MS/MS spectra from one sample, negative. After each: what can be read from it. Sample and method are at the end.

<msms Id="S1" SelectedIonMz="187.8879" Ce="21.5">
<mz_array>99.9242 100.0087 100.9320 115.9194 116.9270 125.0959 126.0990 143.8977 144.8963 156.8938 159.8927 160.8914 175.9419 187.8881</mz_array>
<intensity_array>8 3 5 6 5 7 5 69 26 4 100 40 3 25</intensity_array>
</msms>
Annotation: Reads as inorganic or metal-containing ion. Confidence 0.80. Retention time: 2304 s.

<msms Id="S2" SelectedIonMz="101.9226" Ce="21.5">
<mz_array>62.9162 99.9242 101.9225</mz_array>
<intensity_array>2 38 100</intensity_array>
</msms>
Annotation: Reads as inorganic or metal-containing ion. A better scan would help confirm this. Confidence 0.78. The spectrum may be mixed. Retention time: 2308 s.

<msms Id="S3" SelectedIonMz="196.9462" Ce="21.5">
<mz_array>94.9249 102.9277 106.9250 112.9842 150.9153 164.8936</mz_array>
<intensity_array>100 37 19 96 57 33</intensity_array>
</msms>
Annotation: Reads as inorganic or metal-containing ion. Confidence 0.80. Retention time: 2307 s.

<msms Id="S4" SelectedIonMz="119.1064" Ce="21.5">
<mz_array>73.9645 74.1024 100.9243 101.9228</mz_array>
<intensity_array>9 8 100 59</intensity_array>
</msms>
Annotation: Reads as inorganic or metal-containing ion. A better scan would help confirm this. Confidence 0.77. The spectrum may be mixed. Retention time: 2305 s.

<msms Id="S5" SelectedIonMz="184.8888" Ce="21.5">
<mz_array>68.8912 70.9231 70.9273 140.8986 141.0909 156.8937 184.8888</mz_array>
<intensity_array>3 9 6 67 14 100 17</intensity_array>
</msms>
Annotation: Losses from the precursor: CO to 156.8937, CO2 to 140.8986. No formula scored well. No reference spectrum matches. Retention time: 2303 s.

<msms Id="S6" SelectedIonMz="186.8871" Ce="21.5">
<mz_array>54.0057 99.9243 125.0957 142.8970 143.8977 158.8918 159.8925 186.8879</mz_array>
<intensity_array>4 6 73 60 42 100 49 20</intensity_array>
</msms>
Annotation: Reads as inorganic or metal-containing ion. Confidence 0.80. The spectrum may be mixed. Retention time: 2302 s.

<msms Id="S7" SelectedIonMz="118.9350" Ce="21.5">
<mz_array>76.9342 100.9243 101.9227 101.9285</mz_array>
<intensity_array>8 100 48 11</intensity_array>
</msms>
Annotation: Reads as inorganic or metal-containing ion. Confidence 0.80. The spectrum may be mixed. Retention time: 2307 s.

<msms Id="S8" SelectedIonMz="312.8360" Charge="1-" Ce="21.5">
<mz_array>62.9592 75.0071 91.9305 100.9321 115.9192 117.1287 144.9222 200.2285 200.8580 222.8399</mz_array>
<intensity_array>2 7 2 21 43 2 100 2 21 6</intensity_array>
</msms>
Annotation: Reads as inorganic or metal-containing ion. Confidence 0.80. Retention time: 2308 s.

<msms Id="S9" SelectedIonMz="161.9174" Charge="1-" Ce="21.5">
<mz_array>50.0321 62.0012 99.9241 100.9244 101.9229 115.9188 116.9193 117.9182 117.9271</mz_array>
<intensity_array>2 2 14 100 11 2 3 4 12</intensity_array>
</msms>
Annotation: Reads as inorganic or metal-containing ion. Confidence 0.80. The spectrum may be mixed. Retention time: 2308 s.

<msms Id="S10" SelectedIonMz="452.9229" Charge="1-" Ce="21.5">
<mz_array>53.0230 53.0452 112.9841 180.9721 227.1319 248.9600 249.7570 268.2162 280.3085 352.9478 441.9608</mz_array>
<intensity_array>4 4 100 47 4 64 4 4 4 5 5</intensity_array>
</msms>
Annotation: Reads as inorganic or metal-containing ion. Confidence 0.80. Retention time: 2305 s.

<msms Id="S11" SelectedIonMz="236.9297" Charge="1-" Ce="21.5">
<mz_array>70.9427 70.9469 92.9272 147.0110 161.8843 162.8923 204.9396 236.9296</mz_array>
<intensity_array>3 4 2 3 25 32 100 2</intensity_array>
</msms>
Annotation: Reads as inorganic or metal-containing ion. Confidence 0.80. Retention time: 2306 s.

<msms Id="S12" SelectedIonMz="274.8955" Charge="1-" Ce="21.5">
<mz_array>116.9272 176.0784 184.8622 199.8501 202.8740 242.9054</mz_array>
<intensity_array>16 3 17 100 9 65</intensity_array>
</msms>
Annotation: Reads as inorganic or metal-containing ion. Confidence 0.80. Retention time: 2308 s.

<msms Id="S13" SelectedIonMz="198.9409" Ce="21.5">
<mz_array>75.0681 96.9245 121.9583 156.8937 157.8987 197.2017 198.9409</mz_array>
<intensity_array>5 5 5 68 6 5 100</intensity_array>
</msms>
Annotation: Reads as inorganic or metal-containing ion. Confidence 0.65. Retention time: 2306 s.

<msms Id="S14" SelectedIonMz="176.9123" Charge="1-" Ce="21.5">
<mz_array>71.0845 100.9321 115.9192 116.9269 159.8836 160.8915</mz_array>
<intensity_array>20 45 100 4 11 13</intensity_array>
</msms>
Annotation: Reads as inorganic or metal-containing ion. Confidence 0.80. Retention time: 2303 s.

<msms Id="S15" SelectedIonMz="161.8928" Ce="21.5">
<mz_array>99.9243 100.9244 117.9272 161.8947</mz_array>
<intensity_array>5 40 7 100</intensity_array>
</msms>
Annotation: Reads as inorganic or metal-containing ion. Confidence 0.80. The spectrum may be mixed. Retention time: 2303 s.

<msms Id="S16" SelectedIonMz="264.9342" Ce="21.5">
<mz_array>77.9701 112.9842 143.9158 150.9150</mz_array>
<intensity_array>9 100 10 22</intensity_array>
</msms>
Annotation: Reads as inorganic or metal-containing ion. Confidence 0.65. Retention time: 2306 s.

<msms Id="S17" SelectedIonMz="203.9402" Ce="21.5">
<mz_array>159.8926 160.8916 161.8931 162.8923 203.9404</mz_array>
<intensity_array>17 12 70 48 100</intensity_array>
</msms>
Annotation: Reads as inorganic or metal-containing ion. Confidence 0.80. Retention time: 2303 s.

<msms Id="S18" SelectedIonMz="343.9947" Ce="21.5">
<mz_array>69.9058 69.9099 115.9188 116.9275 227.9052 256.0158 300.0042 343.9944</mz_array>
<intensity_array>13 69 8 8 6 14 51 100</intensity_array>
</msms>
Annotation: Reads as inorganic or metal-containing ion. Confidence 0.65. Retention time: 2308 s.

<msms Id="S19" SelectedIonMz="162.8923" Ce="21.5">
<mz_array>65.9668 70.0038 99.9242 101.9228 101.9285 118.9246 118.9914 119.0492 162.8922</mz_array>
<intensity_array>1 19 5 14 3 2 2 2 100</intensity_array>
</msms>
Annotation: Reads as inorganic or metal-containing ion. Confidence 0.80. Retention time: 2306 s.

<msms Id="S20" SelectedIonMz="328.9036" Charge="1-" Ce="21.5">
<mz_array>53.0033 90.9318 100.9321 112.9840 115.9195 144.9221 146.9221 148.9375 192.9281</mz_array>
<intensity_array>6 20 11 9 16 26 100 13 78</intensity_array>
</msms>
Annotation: Reads as inorganic or metal-containing ion. Confidence 0.80. Retention time: 2306 s.

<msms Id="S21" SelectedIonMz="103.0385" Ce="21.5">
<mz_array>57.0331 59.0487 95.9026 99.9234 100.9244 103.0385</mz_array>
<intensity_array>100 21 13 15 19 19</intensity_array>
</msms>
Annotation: Losses from the precursor: CH2O2 to 57.0331. No formula scored well. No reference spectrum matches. The spectrum may be mixed. Retention time: 2306 s.

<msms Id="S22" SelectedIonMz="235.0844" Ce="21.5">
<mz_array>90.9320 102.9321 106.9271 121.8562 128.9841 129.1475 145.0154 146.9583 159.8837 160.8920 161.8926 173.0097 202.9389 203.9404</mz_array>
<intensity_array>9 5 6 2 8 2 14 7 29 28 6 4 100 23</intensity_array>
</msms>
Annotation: Reads as inorganic or metal-containing ion. Confidence 0.80. The spectrum may be mixed. Retention time: 2307 s.

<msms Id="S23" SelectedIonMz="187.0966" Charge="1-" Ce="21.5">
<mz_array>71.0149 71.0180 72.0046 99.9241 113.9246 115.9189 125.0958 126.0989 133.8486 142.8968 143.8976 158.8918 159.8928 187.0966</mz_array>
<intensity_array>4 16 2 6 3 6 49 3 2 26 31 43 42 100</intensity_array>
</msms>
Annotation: Reads as inorganic or metal-containing ion. A better scan would help confirm this. Confidence 0.78. Retention time: 2306 s.

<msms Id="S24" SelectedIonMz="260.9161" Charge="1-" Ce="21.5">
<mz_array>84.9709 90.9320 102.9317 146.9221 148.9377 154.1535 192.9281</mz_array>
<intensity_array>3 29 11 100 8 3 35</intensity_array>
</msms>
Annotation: Reads as inorganic or metal-containing ion. Confidence 0.80. Retention time: 2305 s.

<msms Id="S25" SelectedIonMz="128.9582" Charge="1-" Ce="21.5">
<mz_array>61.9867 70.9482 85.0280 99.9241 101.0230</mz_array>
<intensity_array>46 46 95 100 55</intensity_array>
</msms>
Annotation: Reads as inorganic or metal-containing ion. A better scan would help confirm this. Confidence 0.78. The spectrum may be mixed. Retention time: 2303 s.

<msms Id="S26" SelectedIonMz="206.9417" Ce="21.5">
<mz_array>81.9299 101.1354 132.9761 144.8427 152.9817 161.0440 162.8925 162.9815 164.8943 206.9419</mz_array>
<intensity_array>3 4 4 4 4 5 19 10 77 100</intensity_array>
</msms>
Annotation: Reads as inorganic or metal-containing ion. Confidence 0.80. The spectrum may be mixed. Retention time: 2305 s.

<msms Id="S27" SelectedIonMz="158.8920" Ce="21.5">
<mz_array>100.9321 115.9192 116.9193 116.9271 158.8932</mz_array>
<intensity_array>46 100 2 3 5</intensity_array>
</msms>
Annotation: Reads as inorganic or metal-containing ion. Confidence 0.80. The spectrum may be mixed. Retention time: 2304 s.

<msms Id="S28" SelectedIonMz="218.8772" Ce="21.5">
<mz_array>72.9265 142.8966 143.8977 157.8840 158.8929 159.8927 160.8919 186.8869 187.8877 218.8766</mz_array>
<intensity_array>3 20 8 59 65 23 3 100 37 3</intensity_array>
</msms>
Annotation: Reads as inorganic or metal-containing ion. Confidence 0.80. Retention time: 2304 s.

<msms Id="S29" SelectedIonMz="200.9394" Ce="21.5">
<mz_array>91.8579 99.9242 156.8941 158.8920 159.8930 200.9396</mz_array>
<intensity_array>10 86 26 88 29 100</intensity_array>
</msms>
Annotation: Reads as inorganic or metal-containing ion. Confidence 0.80. Retention time: 2307 s.

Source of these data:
Sample origin: Solanum lycopersicum
Mass spectrometer: Thermo Q Exactive Plus Orbitrap
Preparation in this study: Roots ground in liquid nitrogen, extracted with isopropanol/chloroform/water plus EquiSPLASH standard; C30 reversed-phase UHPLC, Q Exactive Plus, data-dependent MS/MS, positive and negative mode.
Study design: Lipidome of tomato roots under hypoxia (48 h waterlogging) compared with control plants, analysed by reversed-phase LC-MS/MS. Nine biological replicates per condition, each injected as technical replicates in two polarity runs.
Method: C30 reversed phase, negative mode
Extract: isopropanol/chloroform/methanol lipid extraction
Strain: Moneymaker
Treatment: control (no waterlogging)
Material: roots
Dataset: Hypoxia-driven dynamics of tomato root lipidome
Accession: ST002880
